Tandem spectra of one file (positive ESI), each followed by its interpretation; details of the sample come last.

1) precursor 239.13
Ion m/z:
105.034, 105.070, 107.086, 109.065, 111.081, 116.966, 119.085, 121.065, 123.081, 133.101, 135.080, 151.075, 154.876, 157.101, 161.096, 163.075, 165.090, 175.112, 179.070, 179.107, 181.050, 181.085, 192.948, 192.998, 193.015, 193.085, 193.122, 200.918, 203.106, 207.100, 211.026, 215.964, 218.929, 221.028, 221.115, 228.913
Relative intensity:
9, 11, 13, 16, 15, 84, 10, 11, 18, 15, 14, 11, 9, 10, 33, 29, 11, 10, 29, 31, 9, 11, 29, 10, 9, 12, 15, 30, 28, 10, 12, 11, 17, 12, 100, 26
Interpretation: By mass alone: 133.101 C10H13+, 109.065 C7H9O+, 107.086 C8H11+, 105.070 C8H9+. Retention 61 s.

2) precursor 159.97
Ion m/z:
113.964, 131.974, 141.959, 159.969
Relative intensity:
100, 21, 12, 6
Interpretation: Reads as inorganic or metal-containing ion. Estimated probability 0.80. Retention 64 s.

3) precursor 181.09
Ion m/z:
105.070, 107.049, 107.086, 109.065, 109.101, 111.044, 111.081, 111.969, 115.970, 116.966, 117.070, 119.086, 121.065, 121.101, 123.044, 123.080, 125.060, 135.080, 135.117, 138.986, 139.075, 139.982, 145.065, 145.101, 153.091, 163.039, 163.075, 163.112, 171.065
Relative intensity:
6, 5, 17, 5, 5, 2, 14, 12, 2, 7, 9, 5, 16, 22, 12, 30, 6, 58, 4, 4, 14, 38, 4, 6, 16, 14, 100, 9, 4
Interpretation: Unassigned. Retention 65 s.

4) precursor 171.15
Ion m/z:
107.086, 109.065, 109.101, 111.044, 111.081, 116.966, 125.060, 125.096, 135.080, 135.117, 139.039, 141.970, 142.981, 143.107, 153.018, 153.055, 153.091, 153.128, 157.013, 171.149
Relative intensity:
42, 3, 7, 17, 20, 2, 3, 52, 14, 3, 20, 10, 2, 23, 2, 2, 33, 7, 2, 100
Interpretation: By mass alone: 125.096 C8H13O+, 111.081 C7H11O+, 109.101 C8H13+. Retention 63 s.

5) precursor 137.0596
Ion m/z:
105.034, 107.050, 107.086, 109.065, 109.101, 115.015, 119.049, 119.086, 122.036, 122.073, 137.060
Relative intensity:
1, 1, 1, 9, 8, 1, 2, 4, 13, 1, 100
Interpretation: By mass alone: 109.065 C7H9O+. Retention 63 s.

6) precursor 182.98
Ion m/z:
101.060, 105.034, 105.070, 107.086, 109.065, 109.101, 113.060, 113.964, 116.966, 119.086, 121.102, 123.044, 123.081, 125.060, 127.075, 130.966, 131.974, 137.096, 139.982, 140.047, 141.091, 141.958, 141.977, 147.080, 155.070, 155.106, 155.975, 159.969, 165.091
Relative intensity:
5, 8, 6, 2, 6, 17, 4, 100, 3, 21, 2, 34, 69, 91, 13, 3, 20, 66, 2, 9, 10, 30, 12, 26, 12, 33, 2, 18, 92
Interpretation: Not annotated. Retention 68 s.

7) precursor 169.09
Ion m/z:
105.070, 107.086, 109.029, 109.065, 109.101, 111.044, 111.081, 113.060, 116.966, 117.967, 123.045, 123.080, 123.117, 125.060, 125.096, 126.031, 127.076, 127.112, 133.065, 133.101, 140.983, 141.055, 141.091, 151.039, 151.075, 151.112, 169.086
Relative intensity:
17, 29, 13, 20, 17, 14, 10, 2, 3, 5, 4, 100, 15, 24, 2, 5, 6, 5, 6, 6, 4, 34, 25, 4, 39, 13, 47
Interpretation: By mass alone: 123.117 C9H15+. Retention 67 s.

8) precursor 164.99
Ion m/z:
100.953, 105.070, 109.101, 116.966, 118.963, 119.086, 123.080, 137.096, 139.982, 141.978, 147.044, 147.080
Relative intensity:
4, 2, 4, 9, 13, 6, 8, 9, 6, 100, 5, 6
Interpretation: Not annotated. Retention 68 s.

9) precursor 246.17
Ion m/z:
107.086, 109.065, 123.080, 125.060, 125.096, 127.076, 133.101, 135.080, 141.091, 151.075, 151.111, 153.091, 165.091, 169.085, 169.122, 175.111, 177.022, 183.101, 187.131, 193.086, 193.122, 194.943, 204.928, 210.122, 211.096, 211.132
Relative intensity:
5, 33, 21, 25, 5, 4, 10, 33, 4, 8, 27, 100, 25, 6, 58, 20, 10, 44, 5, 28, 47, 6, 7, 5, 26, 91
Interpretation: By mass alone: 169.122 C10H17O2+, 125.096 C8H13O+. Retention 63 s.

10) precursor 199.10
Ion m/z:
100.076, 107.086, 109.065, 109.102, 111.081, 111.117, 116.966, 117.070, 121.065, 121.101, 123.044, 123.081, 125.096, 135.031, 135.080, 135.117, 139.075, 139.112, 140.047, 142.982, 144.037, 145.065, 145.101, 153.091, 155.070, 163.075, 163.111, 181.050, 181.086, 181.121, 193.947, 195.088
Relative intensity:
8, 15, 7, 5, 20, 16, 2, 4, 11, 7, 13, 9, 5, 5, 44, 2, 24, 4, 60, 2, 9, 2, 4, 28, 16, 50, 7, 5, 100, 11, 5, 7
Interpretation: By mass alone: 121.101 C9H13+, 111.117 C8H15+, 107.086 C8H11+. Retention 62 s.

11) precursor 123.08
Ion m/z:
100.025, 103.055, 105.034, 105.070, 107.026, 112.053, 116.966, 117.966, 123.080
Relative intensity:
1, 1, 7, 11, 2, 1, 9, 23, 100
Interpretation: By mass alone: 105.070 C8H9+. Retention 68 s.

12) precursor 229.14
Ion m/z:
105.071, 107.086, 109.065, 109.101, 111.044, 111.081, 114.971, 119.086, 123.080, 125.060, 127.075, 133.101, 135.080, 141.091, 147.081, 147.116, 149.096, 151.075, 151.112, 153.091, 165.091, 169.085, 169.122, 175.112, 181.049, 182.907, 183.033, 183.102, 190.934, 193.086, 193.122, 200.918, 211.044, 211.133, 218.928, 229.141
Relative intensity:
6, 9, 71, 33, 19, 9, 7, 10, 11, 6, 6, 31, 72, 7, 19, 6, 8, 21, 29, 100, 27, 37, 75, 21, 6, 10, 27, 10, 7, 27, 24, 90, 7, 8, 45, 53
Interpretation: Unassigned. Retention 63 s.

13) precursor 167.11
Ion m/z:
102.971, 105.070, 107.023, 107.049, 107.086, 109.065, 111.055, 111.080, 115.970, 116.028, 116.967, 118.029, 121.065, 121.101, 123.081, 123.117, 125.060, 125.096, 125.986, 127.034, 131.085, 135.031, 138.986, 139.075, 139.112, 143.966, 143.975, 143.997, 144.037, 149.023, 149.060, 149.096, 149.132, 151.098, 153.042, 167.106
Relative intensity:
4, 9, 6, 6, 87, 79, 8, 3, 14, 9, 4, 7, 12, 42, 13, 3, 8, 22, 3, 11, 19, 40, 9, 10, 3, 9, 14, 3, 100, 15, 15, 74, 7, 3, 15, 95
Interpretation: Not annotated. Retention 61 s.

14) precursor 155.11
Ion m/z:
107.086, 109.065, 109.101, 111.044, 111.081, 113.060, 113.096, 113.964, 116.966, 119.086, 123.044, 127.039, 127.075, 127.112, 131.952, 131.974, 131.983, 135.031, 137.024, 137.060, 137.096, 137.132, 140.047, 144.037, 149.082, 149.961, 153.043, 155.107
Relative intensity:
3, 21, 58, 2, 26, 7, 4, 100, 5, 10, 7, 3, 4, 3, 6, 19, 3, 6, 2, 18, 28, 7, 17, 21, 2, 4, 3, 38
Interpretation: No annotation. Retention 62 s.

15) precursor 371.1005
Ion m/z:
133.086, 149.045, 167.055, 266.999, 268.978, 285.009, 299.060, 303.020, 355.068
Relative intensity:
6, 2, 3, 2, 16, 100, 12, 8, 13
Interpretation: Reads as siloxane background ion. Estimated probability 0.95. Retention 66 s.

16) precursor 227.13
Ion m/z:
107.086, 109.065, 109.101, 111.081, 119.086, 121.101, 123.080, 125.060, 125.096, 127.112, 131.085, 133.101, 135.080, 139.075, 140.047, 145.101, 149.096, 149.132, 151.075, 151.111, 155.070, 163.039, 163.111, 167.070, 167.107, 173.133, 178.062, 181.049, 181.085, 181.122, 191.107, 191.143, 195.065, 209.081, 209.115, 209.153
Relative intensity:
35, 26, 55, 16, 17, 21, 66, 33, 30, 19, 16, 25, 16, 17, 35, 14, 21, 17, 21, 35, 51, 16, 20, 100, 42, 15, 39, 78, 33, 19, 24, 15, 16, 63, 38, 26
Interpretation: By mass alone: 173.133 C13H17+, 149.132 C11H17+, 133.101 C10H13+, 121.101 C9H13+, 119.086 C9H11+, 109.101 C8H13+, 109.065 C7H9O+, 107.086 C8H11+. Retention 61 s.

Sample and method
Organisms in the study include: Homo sapiens, Felis catus
Instrument: qExactive
Study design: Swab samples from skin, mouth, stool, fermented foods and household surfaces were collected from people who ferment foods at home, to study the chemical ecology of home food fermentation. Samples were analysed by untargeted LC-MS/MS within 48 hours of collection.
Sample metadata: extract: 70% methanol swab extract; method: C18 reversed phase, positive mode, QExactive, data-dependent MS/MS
Dataset: Fermentation Festival Samples GNPS
